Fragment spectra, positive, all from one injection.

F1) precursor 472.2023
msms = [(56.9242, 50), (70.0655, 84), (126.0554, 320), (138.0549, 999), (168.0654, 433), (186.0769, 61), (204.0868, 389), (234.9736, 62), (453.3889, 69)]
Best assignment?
Tentative composition C18H34NO13+. Class: Organooxygen compounds. Estimated probability 0.85. Retention time: 1.9 min.
Peak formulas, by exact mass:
  204.0868 = C8H14NO5+
  186.0769 = C8H12NO4+
  168.0654 = C8H10NO3+
  138.0549 = C7H8NO2+
  126.0554 = C6H8NO2+
  70.0655 = C4H8N+
Candidates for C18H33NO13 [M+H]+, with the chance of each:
  CC(=O)NC1C(OCCOCCO)OC(CO)C(OC2OC(CO)C(O)C(O)C2O)C1O (0.11)
  other (0.89)

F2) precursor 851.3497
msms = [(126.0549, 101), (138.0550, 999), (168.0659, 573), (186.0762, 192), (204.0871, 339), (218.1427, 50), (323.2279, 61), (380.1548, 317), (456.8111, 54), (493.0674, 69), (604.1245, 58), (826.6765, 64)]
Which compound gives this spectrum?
By mass alone: 168.0659 C8H10NO3+, 138.0550 C7H8NO2+. No confident formula. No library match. Retention time: 1.9 min.

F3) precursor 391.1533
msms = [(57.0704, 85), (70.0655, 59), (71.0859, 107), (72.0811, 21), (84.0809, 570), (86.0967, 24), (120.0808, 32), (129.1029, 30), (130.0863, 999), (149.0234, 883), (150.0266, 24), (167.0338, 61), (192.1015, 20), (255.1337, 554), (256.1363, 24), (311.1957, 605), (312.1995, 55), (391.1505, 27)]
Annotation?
Precursor loses SO3 to 311.1957. By mass alone: 84.0809 C5H10N+, 71.0859 C5H11+, 70.0655 C4H8N+, 57.0704 C4H9+. Possible markers: 84.0809 (lysine or pipecolate immonium). Candidate ion formulas, none certain: C16H27N2O7S+, score 0.34. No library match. Retention time: 2.0 min.

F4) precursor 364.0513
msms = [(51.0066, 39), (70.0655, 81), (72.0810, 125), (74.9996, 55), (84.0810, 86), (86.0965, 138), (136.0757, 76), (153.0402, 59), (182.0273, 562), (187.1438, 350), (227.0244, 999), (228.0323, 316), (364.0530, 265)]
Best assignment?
By mass alone: 136.0757 C8H10NO+, 86.0965 C5H12N+, 84.0810 C5H10N+, 72.0810 C4H10N+, 70.0655 C4H8N+. No confident formula. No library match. Retention time: 2.0 min.

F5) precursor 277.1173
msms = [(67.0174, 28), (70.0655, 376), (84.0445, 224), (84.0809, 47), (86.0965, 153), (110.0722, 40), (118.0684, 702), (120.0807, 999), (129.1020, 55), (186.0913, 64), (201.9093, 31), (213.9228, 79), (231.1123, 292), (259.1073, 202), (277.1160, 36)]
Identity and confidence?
Tentatively 3-(5-benzyl-3,6-dioxopiperazin-2-yl)propanoic acid, O=C(O)CCC1NC(=O)C(Cc2ccccc2)NC1=O or a related isomer (C14H16N2O4, [M+H]+). Estimated probability 0.66. Retention time: 2.0 min.
Peak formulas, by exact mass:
  277.1160 = precursor
  259.1073 = C14H15N2O3+ loss of H2O
  231.1123 = C13H15N2O2+ loss of CH2O2
  186.0913 = C12H12NO+ loss of C2H5NO3
  129.1020 = C6H13N2O+
  120.0807 = C8H10N+
  86.0965 = C5H12N+
  84.0809 = C5H10N+
  84.0445 = C4H6NO+
  70.0655 = C4H8N+
Candidates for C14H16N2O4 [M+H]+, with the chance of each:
  3-(5-benzyl-3,6-dioxopiperazin-2-yl)propanoic acid, O=C(O)CCC1NC(=O)C(Cc2ccccc2)NC1=O (0.66)
  other (0.34)

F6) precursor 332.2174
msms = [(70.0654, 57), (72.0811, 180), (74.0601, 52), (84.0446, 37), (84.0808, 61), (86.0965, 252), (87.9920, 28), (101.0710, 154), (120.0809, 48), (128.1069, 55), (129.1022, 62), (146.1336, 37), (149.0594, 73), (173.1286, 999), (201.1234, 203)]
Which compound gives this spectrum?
Ion C15H30N3O5+, likely [M+H]+ of C15H29N3O5; structure open. Estimated probability 0.96. Retention time: 2.0 min.
Peak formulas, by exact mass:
  201.1234 = C9H17N2O3+
  173.1286 = C8H17N2O2+
  149.0594 = C9H9O2+
  129.1022 = C6H13N2O+
  128.1069 = C7H14NO+
  120.0809 = C8H10N+
  101.0710 = C4H9N2O+
  86.0965 = C5H12N+
  84.0808 = C5H10N+
  74.0601 = C3H8NO+
  72.0811 = C4H10N+
  70.0654 = C4H8N+
Candidates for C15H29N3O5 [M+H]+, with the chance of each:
  Thr-Val-Leu, CC(C)CC(NC(=O)C(NC(=O)C(N)C(C)O)C(C)C)C(=O)O (0.20)
  Thr-Val-Ile, CCC(C)C(NC(=O)C(NC(=O)C(N)C(C)O)C(C)C)C(=O)O (0.14)
  other (0.66)

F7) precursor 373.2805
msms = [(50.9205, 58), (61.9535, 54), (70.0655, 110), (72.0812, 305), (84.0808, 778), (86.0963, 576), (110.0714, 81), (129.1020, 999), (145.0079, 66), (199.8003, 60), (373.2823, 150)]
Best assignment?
Tentatively Lys-Leu-Ile, CCC(C)C(NC(=O)C(CC(C)C)NC(=O)C(N)CCCCN)C(=O)O or a related isomer (C18H36N4O4, [M+H]+). Class: Polypeptides. Estimated probability 0.51. Retention time: 2.0 min.
Peak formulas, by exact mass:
  373.2823 = precursor
  129.1020 = C6H13N2O+
  110.0714 = C5H8N3+
  86.0963 = C5H12N+
  84.0808 = C5H10N+
  72.0812 = C4H10N+
  70.0655 = C4H8N+

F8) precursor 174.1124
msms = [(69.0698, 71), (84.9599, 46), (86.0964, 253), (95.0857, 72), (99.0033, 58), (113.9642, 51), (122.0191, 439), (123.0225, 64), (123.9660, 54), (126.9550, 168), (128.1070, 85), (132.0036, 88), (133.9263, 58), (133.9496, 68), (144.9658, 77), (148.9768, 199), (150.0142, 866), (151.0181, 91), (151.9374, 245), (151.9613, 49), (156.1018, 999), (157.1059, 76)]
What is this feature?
Ion C8H16NO3+, likely [M+H]+ of C8H15NO3; structure open. Some main peaks are unassigned, so the spectrum may be mixed. Retention time: 2.0 min.

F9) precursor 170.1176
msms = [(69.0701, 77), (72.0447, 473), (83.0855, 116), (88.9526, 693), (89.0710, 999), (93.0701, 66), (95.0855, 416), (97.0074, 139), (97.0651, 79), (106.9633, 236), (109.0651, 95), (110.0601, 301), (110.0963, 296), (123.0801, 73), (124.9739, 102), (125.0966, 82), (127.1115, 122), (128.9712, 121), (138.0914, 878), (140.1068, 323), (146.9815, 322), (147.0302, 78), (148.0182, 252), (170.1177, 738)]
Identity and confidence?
Tentative composition C9H16NO2+. Estimated probability 0.77. Retention time: 2.1 min.
Peak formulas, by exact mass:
  170.1177 = precursor
  140.1068 = C8H14NO+ loss of CH2O
  138.0914 = C8H12NO+ loss of CH4O
  127.1115 = C8H15O+ loss of HNCO
  125.0966 = C8H13O+ loss of CH3NO
  123.0801 = C8H11O+ loss of CH5NO
  110.0963 = C7H12N+ loss of C2H4O2
  110.0601 = C6H8NO+ loss of C3H8O
  109.0651 = C7H9O+ loss of C2H7NO
  97.0651 = C6H9O+ loss of C3H7NO
  95.0855 = C7H11+ loss of C2H5NO2
  93.0701 = C7H9+ loss of C2H7NO2
  83.0855 = C6H11+ loss of C3H5NO2
  72.0447 = C3H6NO+ loss of C6H10O
  69.0701 = C5H9+

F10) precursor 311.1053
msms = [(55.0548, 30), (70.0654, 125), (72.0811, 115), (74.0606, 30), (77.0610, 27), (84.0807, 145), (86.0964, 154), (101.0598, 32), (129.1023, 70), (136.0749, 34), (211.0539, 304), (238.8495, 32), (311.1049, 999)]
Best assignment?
Candidate ion formulas, none certain: C14H19N2O4S+, score 0.52. The first would be C14H18N2O4S as [M+H]+. If C14H19N2O4S+: fragment formulas: 211.0539 C9H11N2O2S+, 136.0749 C8H10NO+, 129.1023 C6H13N2O+, 101.0598 C5H9O2+, 86.0964 C5H12N+, 84.0807 C5H10N+, 74.0606 C3H8NO+, 72.0811 C4H10N+, 70.0654 C4H8N+, 55.0548 C4H7+. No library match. Retention time: 2.1 min.

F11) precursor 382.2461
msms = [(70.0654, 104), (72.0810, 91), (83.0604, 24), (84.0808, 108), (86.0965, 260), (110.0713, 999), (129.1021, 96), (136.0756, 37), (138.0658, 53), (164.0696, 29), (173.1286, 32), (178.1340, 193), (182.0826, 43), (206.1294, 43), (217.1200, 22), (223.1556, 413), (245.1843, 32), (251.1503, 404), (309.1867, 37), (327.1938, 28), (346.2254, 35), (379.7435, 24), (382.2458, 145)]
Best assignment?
Tentatively CCC(C)C(NC(=O)C(NC(=O)C(N)Cc1cnc[nH]1)C(C)CC)C(=O)O or a related isomer (C18H31N5O4, [M+H]+). Estimated probability 0.52. Retention time: 2.1 min.
Peak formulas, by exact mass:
  382.2458 = precursor
  251.1503 = C12H19N4O2+
  223.1556 = C11H19N4O+
  206.1294 = C11H16N3O+
  178.1340 = C10H16N3+
  138.0658 = C6H8N3O+
  129.1021 = C6H13N2O+
  110.0713 = C5H8N3+
  86.0965 = C5H12N+
  84.0808 = C5H10N+
  72.0810 = C4H10N+
  70.0654 = C4H8N+
Candidates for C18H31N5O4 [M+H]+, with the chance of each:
  CC(C)CC(NC(=O)C(CC(C)C)NC(=O)C(N)Cc1cnc[nH]1)C(=O)O (0.16)
  CCC(C)C(NC(=O)C(CC(C)C)NC(=O)C(N)Cc1cnc[nH]1)C(=O)O (0.08)
  CCC(C)C(NC(=O)C(NC(=O)C(N)Cc1cnc[nH]1)C(C)CC)C(=O)O (0.08)
  CCC(C)C(NC(=O)C(N)Cc1cnc[nH]1)C(=O)NC(CC(C)C)C(=O)O (0.06)
  other (0.62)

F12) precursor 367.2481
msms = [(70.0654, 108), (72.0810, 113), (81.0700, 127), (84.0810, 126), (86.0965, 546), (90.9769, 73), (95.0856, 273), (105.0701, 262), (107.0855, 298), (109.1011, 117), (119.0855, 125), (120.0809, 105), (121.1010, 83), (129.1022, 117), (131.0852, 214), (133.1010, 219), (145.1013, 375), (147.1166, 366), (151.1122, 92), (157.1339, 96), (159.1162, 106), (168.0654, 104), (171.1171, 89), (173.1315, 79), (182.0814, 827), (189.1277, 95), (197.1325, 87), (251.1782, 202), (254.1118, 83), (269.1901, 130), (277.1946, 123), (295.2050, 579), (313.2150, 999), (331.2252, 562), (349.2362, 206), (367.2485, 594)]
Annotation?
By mass alone: 159.1162 C12H15+, 157.1339 C8H17N2O+, 151.1122 C10H15O+, 147.1166 C11H15+, 145.1013 C11H13+, 133.1010 C10H13+, 131.0852 C10H11+, 121.1010 C9H13+, 120.0809 C8H10N+, 119.0855 C9H11+, 109.1011 C8H13+, 107.0855 C8H11+, 105.0701 C8H9+, 95.0856 C7H11+, 86.0965 C5H12N+, 84.0810 C5H10N+, 81.0700 C6H9+, 72.0810 C4H10N+, 70.0654 C4H8N+. Possible markers: 86.0965 (leucine or isoleucine immonium). No confident formula. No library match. Retention time: 2.1 min.

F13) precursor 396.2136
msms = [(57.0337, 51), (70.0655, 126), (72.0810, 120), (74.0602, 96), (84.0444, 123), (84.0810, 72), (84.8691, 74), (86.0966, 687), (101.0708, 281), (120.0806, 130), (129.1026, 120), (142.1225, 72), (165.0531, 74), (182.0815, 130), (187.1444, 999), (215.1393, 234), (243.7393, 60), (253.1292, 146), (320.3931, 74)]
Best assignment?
Ion C19H30N3O6+, likely [M+H]+ of C19H29N3O6; structure open. Class: Polypeptides. Estimated probability 0.98. Retention time: 2.2 min.
Peak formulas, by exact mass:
  215.1393 = C10H19N2O3+
  187.1444 = C9H19N2O2+
  182.0815 = C9H12NO3+
  142.1225 = C8H16NO+
  129.1026 = C6H13N2O+
  120.0806 = C8H10N+
  101.0708 = C4H9N2O+
  86.0966 = C5H12N+
  84.0810 = C5H10N+
  84.0444 = C4H6NO+
  74.0602 = C3H8NO+
  72.0810 = C4H10N+
  70.0655 = C4H8N+
  57.0337 = C3H5O+
Candidates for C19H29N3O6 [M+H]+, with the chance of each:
  Thr-Leu-Tyr, CC(C)CC(NC(=O)C(N)C(C)O)C(=O)NC(Cc1ccc(O)cc1)C(=O)O (0.27)
  Thr-Ile-Tyr, CCC(C)C(NC(=O)C(N)C(C)O)C(=O)NC(Cc1ccc(O)cc1)C(=O)O (0.11)
  other (0.62)

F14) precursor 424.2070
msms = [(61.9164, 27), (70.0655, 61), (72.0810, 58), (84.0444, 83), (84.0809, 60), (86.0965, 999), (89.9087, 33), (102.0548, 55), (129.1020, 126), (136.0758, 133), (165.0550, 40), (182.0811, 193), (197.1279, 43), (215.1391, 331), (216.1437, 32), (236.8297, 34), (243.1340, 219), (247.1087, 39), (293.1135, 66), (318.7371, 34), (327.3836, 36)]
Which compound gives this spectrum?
Tentatively Ile-Glu-Tyr, CCC(C)C(N)C(=O)NC(CCC(=O)O)C(=O)NC(Cc1ccc(O)cc1)C(=O)O or a related isomer (C20H29N3O7, [M+H]+). Class: Polypeptides. Estimated probability 0.51. Retention time: 2.2 min.
Peak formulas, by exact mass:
  293.1135 = C14H17N2O5+
  243.1340 = C11H19N2O4+
  215.1391 = C10H19N2O3+
  197.1279 = C10H17N2O2+
  182.0811 = C9H12NO3+
  136.0758 = C8H10NO+
  129.1020 = C6H13N2O+
  102.0548 = C4H8NO2+
  86.0965 = C5H12N+
  84.0809 = C5H10N+
  84.0444 = C4H6NO+
  72.0810 = C4H10N+
  70.0655 = C4H8N+
Candidates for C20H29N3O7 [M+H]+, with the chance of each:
  Ile-Glu-Tyr, CCC(C)C(N)C(=O)NC(CCC(=O)O)C(=O)NC(Cc1ccc(O)cc1)C(=O)O (0.51)
  Leu-Glu-Tyr, CC(C)CC(N)C(=O)NC(CCC(=O)O)C(=O)NC(Cc1ccc(O)cc1)C(=O)O (0.05)
  other (0.44)

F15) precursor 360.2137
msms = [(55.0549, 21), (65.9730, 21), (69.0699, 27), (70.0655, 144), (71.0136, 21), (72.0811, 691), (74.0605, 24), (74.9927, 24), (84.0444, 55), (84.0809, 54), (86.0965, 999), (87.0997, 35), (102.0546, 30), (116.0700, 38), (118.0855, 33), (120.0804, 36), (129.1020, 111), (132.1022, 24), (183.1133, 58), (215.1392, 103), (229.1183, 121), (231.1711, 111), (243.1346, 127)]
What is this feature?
Ion C16H30N3O6+, likely [M+H]+ of C16H29N3O6; structure open. Estimated probability 0.97. Retention time: 2.2 min.
Peak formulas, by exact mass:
  243.1346 = C11H19N2O4+
  231.1711 = C11H23N2O3+
  229.1183 = C10H17N2O4+
  215.1392 = C10H19N2O3+
  183.1133 = C9H15N2O2+
  129.1020 = C6H13N2O+
  86.0965 = C5H12N+
  84.0809 = C5H10N+
  84.0444 = C4H6NO+
  72.0811 = C4H10N+
  70.0655 = C4H8N+
Candidates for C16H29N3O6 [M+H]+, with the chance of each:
  Val-Glu-Ile, CCC(C)C(NC(=O)C(CCC(=O)O)NC(=O)C(N)C(C)C)C(=O)O (0.07)
  Glu-Val-Ile, CCC(C)C(NC(=O)C(NC(=O)C(N)CCC(=O)O)C(C)C)C(=O)O (0.03)
  other (0.90)

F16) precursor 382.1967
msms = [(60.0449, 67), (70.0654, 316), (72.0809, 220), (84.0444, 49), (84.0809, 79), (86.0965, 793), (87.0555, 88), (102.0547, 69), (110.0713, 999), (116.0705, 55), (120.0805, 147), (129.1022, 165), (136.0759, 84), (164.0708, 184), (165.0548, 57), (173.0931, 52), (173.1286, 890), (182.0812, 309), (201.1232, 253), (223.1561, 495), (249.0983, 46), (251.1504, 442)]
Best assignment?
Ion C18H28N3O6+, likely [M+H]+ of C18H27N3O6; structure open. Estimated probability 0.97. Retention time: 2.2 min.
Peak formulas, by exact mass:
  251.1504 = C14H21NO3+•
  223.1561 = C13H21NO2+•
  201.1232 = C9H17N2O3+
  182.0812 = C9H12NO3+
  173.1286 = C8H17N2O2+
  165.0548 = C9H9O3+
  164.0708 = C9H10NO2+
  136.0759 = C8H10NO+
  129.1022 = C6H13N2O+
  120.0805 = C8H10N+
  116.0705 = C5H10NO2+
  110.0713 = C5H8N3+
  102.0547 = C4H8NO2+
  87.0555 = C3H7N2O+
  86.0965 = C5H12N+
  84.0809 = C5H10N+
  84.0444 = C4H6NO+
  72.0809 = C4H10N+
  70.0654 = C4H8N+
  60.0449 = C2H6NO+
Candidates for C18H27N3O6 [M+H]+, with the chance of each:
  Ser-Leu-Tyr, CC(C)CC(NC(=O)C(N)CO)C(=O)NC(Cc1ccc(O)cc1)C(=O)O (0.30)
  Ser-Ile-Tyr, CCC(C)C(NC(=O)C(N)CO)C(=O)NC(Cc1ccc(O)cc1)C(=O)O (0.12)
  other (0.58)

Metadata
Sample origin: Rattus norvegicus
Acquired on: maXis
Material: feces
Method: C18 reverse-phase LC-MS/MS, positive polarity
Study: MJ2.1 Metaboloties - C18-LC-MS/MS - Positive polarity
